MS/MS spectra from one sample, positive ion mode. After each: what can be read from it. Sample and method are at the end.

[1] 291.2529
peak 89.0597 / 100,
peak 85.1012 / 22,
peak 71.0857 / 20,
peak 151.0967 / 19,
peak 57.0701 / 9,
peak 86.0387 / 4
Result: Likely 2-[2-(2-decoxyethoxy)ethoxy]ethanol, CCCCCCCCCCOCCOCCOCCO or a close isomer (C16H34O4, [M+H]+). Class: Organooxygen compounds. RT = 0.2 min.
Ranked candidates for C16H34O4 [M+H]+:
2-[2-(2-decoxyethoxy)ethoxy]ethanol, CCCCCCCCCCOCCOCCOCCO: 0.72
2-[2-[2-(8-methylnonoxy)ethoxy]ethoxy]ethanol, CC(C)CCCCCCCOCCOCCOCCO: 0.03
something else: 0.25

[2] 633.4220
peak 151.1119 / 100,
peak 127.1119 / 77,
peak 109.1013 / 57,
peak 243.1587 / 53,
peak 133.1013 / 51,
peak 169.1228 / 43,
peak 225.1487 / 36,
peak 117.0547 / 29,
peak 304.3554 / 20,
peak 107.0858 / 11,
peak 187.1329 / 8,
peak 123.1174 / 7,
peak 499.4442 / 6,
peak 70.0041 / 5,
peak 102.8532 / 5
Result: Formula candidates: C33H61O11+ (85% of fragment height); C34H57N4O7+ (88% of fragment height). If right, neutral C33H60O11, [M+H]+. Small ions: 151.1119 C10H15O+, 127.1119 C8H15O+, 109.1013 C8H13+. RT = 1.6 min

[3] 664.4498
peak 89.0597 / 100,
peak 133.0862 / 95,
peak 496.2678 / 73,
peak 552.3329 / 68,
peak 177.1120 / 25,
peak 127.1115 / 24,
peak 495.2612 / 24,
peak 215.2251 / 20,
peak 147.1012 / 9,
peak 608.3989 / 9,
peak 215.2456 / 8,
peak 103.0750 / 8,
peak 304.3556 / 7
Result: Best ion formula, uncertain: C30H66NO14+. This spectrum alone may not be enough to confirm it. RT = 1.6 min

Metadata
Source: Komagataella phaffii
Acquired on: Q Exactive HF
Method: 2D HILIC-RP LC-MS/MS, positive mode, Q Exactive HF, data-dependent
Material: yeast cells lipid extract
Study: Komagataella phaffii lipids 2D RP HILIC
